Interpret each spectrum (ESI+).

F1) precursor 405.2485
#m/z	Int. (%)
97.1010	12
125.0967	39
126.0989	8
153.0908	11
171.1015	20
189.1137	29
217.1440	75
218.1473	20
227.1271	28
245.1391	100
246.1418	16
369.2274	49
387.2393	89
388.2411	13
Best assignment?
Best ion formula, uncertain: C20H37O8+. Observed at 247 s.
Assigned peaks: 97.1010 = C7H13+; 125.0967 = C8H13O+; 153.0908 = C9H13O2+; 171.1015 = C9H15O3+; 189.1137 = C9H17O4+; 217.1440 = C11H21O4+; 227.1271 = C12H19O4+; 245.1391 = C12H21O5+; 369.2274 = C20H33O6+ (2 H2O lost); 387.2393 = C20H35O7+ (H2O lost)

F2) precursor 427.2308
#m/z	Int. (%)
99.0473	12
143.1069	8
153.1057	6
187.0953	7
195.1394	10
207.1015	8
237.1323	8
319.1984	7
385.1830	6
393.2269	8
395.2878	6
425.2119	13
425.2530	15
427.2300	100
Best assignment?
Best ion formula, uncertain: C21H34F2NaO5+. Another ion of the same compound would help confirm this. Observed at 251 s.

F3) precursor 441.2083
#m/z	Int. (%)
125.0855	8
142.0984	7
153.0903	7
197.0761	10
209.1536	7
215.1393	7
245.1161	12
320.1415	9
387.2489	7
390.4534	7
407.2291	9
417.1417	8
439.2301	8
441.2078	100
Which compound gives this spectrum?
Best ion formula, uncertain: C20H34NaO9+. Another ion of the same compound would help confirm this. Observed at 244 s.

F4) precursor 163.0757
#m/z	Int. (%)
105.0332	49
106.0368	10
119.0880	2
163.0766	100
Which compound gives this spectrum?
Best ion formula, uncertain: C10H11O2+. May be an in-source fragment. Observed at 241 s.
Assigned peaks: 105.0332 = C7H5O+ (C3H6O lost); 163.0766 = precursor

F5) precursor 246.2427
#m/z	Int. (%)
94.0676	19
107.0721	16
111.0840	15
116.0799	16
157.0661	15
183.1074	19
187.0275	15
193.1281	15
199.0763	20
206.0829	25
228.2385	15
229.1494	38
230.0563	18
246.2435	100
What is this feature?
Best ion formula, uncertain: C14H32NO2+. A better scan would help confirm this. Much of the strong signal is not assigned to this ion. Observed at 241 s.

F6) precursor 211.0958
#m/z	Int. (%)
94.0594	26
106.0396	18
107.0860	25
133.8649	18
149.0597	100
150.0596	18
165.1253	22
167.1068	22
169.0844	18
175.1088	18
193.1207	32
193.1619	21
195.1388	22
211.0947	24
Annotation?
Ion C11H15O4+, likely [M+H]+ of C11H14O4; structure open. Observed at 230 s.

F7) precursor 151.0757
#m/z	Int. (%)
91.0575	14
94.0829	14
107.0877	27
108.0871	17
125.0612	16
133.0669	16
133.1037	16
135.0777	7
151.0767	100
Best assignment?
Ion C9H11O2+, likely [M+H]+ of C9H10O2; structure open. Observed at 237 s.

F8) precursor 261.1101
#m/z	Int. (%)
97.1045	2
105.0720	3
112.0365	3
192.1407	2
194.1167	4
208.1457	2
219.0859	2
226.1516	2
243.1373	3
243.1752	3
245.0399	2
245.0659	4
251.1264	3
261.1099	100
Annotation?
Best ion formula, uncertain: C13H18NaO4+. Another ion of the same compound would help confirm this. Observed at 244 s.

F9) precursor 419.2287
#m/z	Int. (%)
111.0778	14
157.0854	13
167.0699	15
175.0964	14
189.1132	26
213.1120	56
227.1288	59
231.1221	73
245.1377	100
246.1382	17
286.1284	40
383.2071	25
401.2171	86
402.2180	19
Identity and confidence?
Best ion formula, uncertain: C20H35O9+. Observed at 244 s.
Assigned peaks: 157.0854 = C8H13O3+; 167.0699 = C9H11O3+; 175.0964 = C8H15O4+; 189.1132 = C9H17O4+; 213.1120 = C11H17O4+; 227.1288 = C12H19O4+; 231.1221 = C11H19O5+; 245.1377 = C12H21O5+; 383.2071 = C20H31O7+ (2 H2O lost); 401.2171 = C20H33O8+ (H2O lost)

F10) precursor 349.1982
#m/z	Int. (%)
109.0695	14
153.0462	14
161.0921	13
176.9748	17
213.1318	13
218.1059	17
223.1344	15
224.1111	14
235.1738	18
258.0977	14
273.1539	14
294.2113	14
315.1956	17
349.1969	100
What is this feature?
Best ion formula, uncertain: C20H29O5+. A better scan would help confirm this. Much of the strong signal is not assigned to this ion. Observed at 247 s.

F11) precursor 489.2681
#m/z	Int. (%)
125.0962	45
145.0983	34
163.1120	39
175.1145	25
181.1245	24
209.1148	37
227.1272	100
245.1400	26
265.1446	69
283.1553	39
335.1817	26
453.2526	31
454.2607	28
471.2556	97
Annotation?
Losses from the precursor: H2O to 471.2556. Tentative formulas, best first: C25H37N4O6+ (score 0.09, explains 96%). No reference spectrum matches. Observed at 255 s.

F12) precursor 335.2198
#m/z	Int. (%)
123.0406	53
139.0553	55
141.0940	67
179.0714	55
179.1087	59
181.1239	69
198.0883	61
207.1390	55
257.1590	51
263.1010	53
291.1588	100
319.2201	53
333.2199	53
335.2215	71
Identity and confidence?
Best ion formula, uncertain: C18H32NaO4+. Another ion of the same compound would help confirm this. Observed at 249 s.

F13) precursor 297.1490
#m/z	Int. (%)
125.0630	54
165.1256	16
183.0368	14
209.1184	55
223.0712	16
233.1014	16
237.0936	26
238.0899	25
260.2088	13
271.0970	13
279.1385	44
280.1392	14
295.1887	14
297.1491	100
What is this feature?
Best ion formula, uncertain: C19H21O3+. Observed at 231 s.

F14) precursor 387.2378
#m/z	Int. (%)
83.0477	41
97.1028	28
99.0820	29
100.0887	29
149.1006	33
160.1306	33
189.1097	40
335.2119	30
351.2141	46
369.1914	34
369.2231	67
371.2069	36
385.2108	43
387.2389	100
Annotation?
Composition C20H35O7+; not identified further. Another ion of the same compound would help confirm this. Much of the strong signal is not assigned to this ion. Observed at 249 s.

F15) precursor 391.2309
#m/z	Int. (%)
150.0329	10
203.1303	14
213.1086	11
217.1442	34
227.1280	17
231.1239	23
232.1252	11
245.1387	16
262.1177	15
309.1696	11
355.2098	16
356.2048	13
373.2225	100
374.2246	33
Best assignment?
Best ion formula, uncertain: C19H35O8+. Observed at 235 s.
Assigned peaks: 203.1303 = C10H19O4+; 217.1442 = C11H21O4+; 227.1280 = C12H19O4+; 231.1239 = C11H19O5+; 245.1387 = C12H21O5+; 309.1696 = C17H25O5+ (C2H10O3 lost); 355.2098 = C19H31O6+ (2 H2O lost); 373.2225 = C19H33O7+ (H2O lost)

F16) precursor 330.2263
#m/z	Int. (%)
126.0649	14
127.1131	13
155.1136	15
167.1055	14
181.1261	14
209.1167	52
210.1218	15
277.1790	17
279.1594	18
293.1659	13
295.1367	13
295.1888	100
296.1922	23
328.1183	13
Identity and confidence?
Best ion formula, uncertain: C17H32NO5+. A better scan would help confirm this. Much of the strong signal is not assigned to this ion. Observed at 230 s.

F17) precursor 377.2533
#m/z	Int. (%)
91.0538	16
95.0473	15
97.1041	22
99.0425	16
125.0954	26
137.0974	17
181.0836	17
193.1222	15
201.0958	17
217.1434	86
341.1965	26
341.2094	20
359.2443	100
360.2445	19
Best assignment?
Composition C19H37O7+; not identified further. A better scan would help confirm this. Much of the strong signal is not assigned to this ion. Observed at 238 s.

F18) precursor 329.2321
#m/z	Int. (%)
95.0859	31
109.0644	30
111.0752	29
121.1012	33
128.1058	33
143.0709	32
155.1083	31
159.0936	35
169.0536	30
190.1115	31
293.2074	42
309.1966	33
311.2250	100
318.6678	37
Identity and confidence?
Best ion formula, uncertain: C18H33O5+. Much of the strong signal is not assigned to this ion. Observed at 223 s.

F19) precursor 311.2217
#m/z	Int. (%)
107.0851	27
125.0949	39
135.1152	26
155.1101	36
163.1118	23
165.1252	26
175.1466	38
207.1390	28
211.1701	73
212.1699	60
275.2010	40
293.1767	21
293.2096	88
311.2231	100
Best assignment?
Best ion formula, uncertain: C18H31O4+. Observed at 224 s.
Assigned peaks: 107.0851 = C8H11+; 125.0949 = C8H13O+; 135.1152 = C10H15+; 163.1118 = C11H15O+; 175.1466 = C13H19+; 207.1390 = C13H19O2+; 211.1701 = C13H23O2+; 275.2010 = C18H27O2+ (2 H2O lost); 293.2096 = C18H29O3+ (H2O lost); 311.2231 = precursor

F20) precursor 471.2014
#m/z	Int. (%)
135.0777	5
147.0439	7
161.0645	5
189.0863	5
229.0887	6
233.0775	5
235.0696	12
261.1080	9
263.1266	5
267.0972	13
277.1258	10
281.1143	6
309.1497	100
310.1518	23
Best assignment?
Best ion formula, uncertain: C26H31O8+. A better scan would help confirm this. Observed at 237 s.
Assigned peaks: 147.0439 = C9H7O2+; 229.0887 = C14H13O3+; 263.1266 = C15H19O4+; 277.1258 = C12H21O7+; 281.1143 = C18H17O3+; 309.1497 = C20H21O3+

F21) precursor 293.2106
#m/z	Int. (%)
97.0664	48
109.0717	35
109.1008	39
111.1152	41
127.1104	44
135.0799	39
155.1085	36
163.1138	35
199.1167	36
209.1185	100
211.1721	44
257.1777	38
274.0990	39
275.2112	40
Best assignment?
Best ion formula, uncertain: C18H29O3+. Observed at 231 s.

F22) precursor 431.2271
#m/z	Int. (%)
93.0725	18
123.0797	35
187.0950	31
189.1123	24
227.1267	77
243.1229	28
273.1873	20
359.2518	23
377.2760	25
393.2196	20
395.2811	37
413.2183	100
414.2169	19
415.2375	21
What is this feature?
Best ion formula, uncertain: C21H35O9+. A better scan would help confirm this. Observed at 248 s.

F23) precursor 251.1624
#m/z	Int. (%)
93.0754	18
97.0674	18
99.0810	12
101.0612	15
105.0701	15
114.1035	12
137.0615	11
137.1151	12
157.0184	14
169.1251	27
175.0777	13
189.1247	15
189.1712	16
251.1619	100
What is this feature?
Best ion formula, uncertain: C15H23O3+. A better scan would help confirm this. Observed at 237 s.

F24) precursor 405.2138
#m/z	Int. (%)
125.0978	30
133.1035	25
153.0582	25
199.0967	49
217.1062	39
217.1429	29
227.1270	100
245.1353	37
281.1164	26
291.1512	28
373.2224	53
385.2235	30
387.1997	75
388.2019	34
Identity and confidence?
Small ions: 125.0978 C8H13O+. Tentative formulas, best first: C20H29N4O5+ (score 0.49, explains 82%). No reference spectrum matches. Observed at 234 s.

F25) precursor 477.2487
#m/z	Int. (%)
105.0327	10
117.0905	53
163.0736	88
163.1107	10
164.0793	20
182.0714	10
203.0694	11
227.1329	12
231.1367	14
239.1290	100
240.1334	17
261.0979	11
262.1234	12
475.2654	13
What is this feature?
Ion C26H37O8+, likely [2M+H]+ of C13H18O4; structure open. Class: Benzene and substituted derivatives. Another ion of the same compound would help confirm this. Observed at 247 s.
Assigned peaks: 105.0327 = C7H5O+; 117.0905 = C6H13O2+; 163.0736 = C10H11O2+; 163.1107 = C11H15O+; 203.0694 = C12H11O3+; 231.1367 = C15H19O2+; 239.1290 = C13H19O4+; 261.0979 = C11H17O7+

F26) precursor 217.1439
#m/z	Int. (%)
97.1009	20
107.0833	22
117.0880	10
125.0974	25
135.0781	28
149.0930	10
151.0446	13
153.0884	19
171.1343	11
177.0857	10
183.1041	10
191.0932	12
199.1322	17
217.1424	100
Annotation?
Composition C11H21O4+; not identified further. A better scan would help confirm this. Observed at 257 s.

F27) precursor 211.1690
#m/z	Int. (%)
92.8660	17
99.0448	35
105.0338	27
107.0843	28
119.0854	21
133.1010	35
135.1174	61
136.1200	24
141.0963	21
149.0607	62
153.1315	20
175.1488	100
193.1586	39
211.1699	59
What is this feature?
Composition C13H23O2+; not identified further. Observed at 232 s.

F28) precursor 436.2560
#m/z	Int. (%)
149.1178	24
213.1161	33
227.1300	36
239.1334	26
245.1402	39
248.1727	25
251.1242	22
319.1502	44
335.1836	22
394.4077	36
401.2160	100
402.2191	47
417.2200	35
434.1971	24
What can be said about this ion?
Best ion formula, uncertain: C20H38NO9+. A better scan would help confirm this. Observed at 248 s.
Assigned peaks: 149.1178 = C7H17O3+; 245.1402 = C12H21O5+; 335.1836 = C19H27O5+; 401.2160 = C20H33O8+ (H2O + NH3 lost)

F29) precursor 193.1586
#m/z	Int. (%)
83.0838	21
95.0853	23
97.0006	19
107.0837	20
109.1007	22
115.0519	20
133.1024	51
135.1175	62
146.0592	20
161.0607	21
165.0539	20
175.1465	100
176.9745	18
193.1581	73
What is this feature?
Ion C13H21O+, likely [M+H]+ of C13H20O; structure open. Observed at 234 s.
Possible structures for C13H20O [M+H]+ (probability): beta-ionone, CC(=O)C=CC1=C(C)CCCC1(C)C 29%; Ionone, CC(=O)C=CC1C(C)=CCCC1(C)C 12%; CC1(C)CCCC2=C1CC(C=O)CC2 7%; Cycloionone, CC1=CC=C2C(C)(C)CCCC2(C)O1 7%; Edulan II, CC1CC=C2C(C)(C)CC=CC2(C)O1 4%; none of these 41%
Assigned peaks: 83.0838 = C6H11+; 95.0853 = C7H11+ (C6H10O lost); 107.0837 = C8H11+ (C5H10O lost); 109.1007 = C8H13+ (C5H8O lost); 133.1024 = C10H13+ (C3H8O lost); 135.1175 = C10H15+ (C3H6O lost); 175.1465 = C13H19+ (H2O lost); 193.1581 = precursor

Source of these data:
MS platform: maXis
Method: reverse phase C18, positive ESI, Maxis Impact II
Run type: blank
Project: Lululemon clothes study
Tags: clothes, beauty
